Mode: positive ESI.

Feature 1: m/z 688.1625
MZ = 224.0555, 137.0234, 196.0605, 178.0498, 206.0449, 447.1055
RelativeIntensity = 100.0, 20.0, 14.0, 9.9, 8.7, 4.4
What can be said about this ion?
[M+H]+ of C30H29N3O16, probably apo-Enterobactin, O=C(NC(COC(=O)C(COC(=O)C(CO)NC(=O)c1cccc(O)c1O)NC(=O)c1cccc(O)c1O)C(=O)O)c1cccc(O)c1O. Class: Peptidomimetics. (p = 0.72). It comes off at 5.3 min.
Candidates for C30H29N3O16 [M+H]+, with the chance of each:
apo-Enterobactin, O=C(NC(COC(=O)C(COC(=O)C(CO)NC(=O)c1cccc(O)c1O)NC(=O)c1cccc(O)c1O)C(=O)O)c1cccc(O)c1O 0.72
O=C(NC(CO)C(=O)N(C(=O)c1cccc(O)c1O)C(CO)C(=O)N(C(=O)c1cccc(O)c1O)C(CO)C(=O)O)c1cccc(O)c1O 0.06
O=C(NC(CO)C(=O)OCC(NC(=O)c1cccc(O)c1O)C(=O)OC(=O)C(CO)NC(=O)c1cccc(O)c1O)c1cccc(O)c1O 0.05
other 0.17
Peak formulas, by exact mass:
447.1055 = C20H19N2O10+
224.0555 = C10H10NO5+
206.0449 = C10H8NO4+
196.0605 = C9H10NO4+ (piece *C(CO)NC(=O)c1cccc(O)c1O)
178.0498 = C9H8NO3+
137.0234 = C7H5O3+ (piece *C(=O)c1cccc(O)c1O)

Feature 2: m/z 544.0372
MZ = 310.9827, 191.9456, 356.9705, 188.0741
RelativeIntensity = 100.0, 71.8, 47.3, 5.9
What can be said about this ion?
Reads as inorganic or metal-containing ion. (p = 0.80). It comes off at 6.8 min.

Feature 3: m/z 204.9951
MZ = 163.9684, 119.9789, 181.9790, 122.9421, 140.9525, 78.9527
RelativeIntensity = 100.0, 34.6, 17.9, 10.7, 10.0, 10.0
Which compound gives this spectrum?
Reads as inorganic or metal-containing ion. (p = 0.80). It comes off at 4.8 min.

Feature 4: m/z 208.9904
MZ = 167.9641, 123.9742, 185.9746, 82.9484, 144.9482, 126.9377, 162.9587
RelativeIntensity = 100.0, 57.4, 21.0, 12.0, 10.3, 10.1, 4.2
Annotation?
Reads as inorganic or metal-containing ion. (p = 0.80). It comes off at 5.9 min.

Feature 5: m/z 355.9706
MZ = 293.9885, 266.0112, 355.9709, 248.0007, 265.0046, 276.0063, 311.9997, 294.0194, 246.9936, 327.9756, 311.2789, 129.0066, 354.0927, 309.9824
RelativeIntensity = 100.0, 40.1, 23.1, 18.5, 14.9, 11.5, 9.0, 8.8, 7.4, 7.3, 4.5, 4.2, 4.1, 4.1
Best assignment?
Reads as iron adduct ion (FeC11H10NO9+). (p = 0.54). It comes off at 4.8 min.

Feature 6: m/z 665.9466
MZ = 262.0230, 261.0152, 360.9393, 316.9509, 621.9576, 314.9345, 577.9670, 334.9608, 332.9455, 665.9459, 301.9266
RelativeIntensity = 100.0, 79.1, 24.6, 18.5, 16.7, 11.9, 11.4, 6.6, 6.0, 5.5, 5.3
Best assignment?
Reads as inorganic or metal-containing ion. (p = 0.80). It comes off at 6.7 min.

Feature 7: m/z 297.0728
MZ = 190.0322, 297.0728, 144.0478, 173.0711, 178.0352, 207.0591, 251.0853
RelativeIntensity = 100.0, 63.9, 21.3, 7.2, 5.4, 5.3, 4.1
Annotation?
[M+H]+ of C13H16N2O2S2, probably OCC1CSC(C2CSC(c3ccccc3O)=N2)N1. Class: Phenols. (p = 0.78). It comes off at 4.8 min.
Candidates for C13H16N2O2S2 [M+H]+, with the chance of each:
OCC1CSC(C2CSC(c3ccccc3O)=N2)N1 0.78
other 0.22
Peak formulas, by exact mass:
297.0728 = C13H17N2O2S2+ precursor
251.0853 = C12H15N2O2S+ loss of CH2S
207.0591 = C10H11N2OS+ loss of C3H6OS
190.0322 = C10H8NOS+
178.0352 = C6H12NOS2+
173.0711 = C10H9N2O+
144.0478 = C6H10NOS+

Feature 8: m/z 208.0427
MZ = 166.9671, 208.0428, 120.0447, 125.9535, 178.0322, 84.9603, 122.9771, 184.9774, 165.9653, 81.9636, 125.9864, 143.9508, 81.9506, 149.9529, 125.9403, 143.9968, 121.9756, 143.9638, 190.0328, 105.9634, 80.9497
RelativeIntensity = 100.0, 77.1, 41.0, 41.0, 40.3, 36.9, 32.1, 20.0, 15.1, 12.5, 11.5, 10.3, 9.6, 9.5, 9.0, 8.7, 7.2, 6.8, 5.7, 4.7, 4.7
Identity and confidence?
Ion formula C10H10NO2S+; adduct and structure open. This scan alone may not settle the call. Some main peaks are unassigned, so the spectrum may be mixed. It comes off at 5.5 min.

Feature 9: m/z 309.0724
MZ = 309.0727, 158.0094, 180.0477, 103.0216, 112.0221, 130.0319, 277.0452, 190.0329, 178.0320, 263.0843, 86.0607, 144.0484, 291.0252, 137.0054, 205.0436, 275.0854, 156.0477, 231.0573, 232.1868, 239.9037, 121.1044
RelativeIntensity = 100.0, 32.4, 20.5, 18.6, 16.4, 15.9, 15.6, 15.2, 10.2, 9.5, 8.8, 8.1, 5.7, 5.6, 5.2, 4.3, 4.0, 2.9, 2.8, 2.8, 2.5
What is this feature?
C14H17N2O2S2+; most likely C14H16N2O2S2 as [M+H]+. No structure assigned. (p = 0.86). It comes off at 5.7 min.
Peak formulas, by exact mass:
309.0727 = C14H17N2O2S2+ precursor
277.0452 = C13H13N2OS2+ loss of CH4O
275.0854 = C14H15N2O2S+ loss of H2S
263.0843 = C13H15N2O2S+ loss of CH2S
205.0436 = C10H9N2OS+
190.0329 = C10H8NOS+
180.0477 = C9H10NOS+
178.0320 = C9H8NOS+
158.0094 = C6H8NS2+
156.0477 = C7H10NOS+
144.0484 = C6H10NOS+
137.0054 = C7H5OS+
130.0319 = C5H8NOS+
112.0221 = C5H6NS+
103.0216 = C4H7OS+
86.0607 = C4H8NO+

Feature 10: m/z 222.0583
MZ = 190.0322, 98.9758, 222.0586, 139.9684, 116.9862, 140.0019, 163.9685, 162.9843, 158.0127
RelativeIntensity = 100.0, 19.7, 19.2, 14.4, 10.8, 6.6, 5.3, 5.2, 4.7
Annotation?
Reads as calcium adduct ion (CaC5H16N3O2S+). (p = 0.66). It comes off at 5.4 min.

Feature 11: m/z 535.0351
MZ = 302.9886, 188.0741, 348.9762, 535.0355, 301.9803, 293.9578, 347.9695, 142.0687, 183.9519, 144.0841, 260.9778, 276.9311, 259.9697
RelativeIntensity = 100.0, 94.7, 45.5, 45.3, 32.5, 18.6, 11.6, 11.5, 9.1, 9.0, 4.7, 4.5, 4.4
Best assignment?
Candidate ion formulas, none certain: C14H19N2O18S+ 0.16. It comes off at 5.8 min.

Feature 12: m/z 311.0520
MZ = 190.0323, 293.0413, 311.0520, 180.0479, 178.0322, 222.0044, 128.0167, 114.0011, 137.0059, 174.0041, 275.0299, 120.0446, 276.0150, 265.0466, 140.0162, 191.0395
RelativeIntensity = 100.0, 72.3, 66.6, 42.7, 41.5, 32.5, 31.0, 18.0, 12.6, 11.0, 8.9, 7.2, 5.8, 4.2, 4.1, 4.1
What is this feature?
Tentatively O=C(O)C1CSC(C2CSC(c3ccccc3O)=N2)N1 (C13H14N2O3S2, [M+H]+). (p = 0.69). It comes off at 6.2 min.
Candidates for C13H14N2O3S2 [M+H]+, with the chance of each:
O=C(O)C1CSC(C2CSC(c3ccccc3O)=N2)N1 0.69
other 0.31
Peak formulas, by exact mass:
311.0520 = C13H15N2O3S2+ precursor
293.0413 = C13H13N2O2S2+ loss of H2O
276.0150 = C13H10NO2S2+ loss of H2O + NH3
275.0299 = C13H11N2OS2+ loss of 2 H2O
265.0466 = C12H13N2OS2+ loss of CH2O2
222.0044 = C10H8NOS2+ loss of C3H7NO2
190.0323 = C10H8NOS+
180.0479 = C9H10NOS+
178.0322 = C9H8NOS+
174.0041 = C6H8NOS2+
140.0162 = C6H6NOS+
137.0059 = C7H5OS+
128.0167 = C5H6NOS+
120.0446 = C7H6NO+
114.0011 = C4H4NOS+

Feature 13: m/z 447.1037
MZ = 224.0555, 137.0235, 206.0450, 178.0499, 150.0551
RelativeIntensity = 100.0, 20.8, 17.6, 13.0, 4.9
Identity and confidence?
Ion formula probably C20H19N2O10+. (p = 0.88). It comes off at 5.5 min.
Peak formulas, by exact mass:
224.0555 = C10H10NO5+
206.0450 = C10H8NO4+
178.0499 = C9H8NO3+
150.0551 = C8H8NO2+
137.0235 = C7H5O3+

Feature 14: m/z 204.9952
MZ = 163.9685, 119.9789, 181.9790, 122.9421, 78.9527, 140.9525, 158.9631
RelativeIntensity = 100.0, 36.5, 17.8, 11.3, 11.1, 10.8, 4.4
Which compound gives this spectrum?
Reads as inorganic or metal-containing ion. (p = 0.80). It comes off at 5.9 min.

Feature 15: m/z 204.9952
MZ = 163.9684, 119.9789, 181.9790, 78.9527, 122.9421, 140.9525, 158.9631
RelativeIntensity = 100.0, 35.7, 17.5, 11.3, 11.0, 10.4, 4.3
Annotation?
Reads as inorganic or metal-containing ion. (p = 0.80). It comes off at 6.6 min.

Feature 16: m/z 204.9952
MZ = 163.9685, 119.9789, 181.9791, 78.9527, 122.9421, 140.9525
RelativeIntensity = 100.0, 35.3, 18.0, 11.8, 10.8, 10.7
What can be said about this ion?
Reads as inorganic or metal-containing ion. (p = 0.80). It comes off at 5.3 min.

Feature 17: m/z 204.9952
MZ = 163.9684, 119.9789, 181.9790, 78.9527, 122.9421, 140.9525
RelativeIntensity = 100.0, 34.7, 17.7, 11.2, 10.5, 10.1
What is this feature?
Reads as inorganic or metal-containing ion. (p = 0.80). It comes off at 5.6 min.

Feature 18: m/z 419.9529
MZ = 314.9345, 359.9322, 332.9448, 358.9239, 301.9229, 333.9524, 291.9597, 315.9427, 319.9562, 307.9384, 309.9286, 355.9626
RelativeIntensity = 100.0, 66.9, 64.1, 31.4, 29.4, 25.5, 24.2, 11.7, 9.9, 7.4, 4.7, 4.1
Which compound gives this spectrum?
Reads as inorganic or metal-containing ion. (p = 0.80). It comes off at 6.7 min.

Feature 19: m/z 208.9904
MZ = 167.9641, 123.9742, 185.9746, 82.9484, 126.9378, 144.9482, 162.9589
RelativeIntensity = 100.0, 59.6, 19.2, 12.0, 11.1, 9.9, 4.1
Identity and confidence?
Reads as inorganic or metal-containing ion. (p = 0.80). It comes off at 5.5 min.

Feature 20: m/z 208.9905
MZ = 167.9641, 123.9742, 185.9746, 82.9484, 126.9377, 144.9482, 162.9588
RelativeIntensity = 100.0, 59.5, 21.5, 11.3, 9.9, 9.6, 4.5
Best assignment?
Reads as inorganic or metal-containing ion. (p = 0.80). It comes off at 5.1 min.

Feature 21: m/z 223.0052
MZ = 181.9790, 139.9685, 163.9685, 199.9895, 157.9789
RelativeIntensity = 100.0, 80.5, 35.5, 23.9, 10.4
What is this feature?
Reads as inorganic or metal-containing ion. (p = 0.80). It comes off at 6.8 min.

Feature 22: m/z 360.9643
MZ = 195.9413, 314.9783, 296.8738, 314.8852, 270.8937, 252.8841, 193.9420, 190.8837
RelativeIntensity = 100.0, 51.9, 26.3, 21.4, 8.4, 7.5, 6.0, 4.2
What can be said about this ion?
Reads as inorganic or metal-containing ion. (p = 0.80). It comes off at 6.8 min.

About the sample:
Organism: Escherichia coli
Instrument: Q Exactive
Strain: Nissle
Material: culture extract
Treatment: domoic acid
Method: native metabolomics
Project: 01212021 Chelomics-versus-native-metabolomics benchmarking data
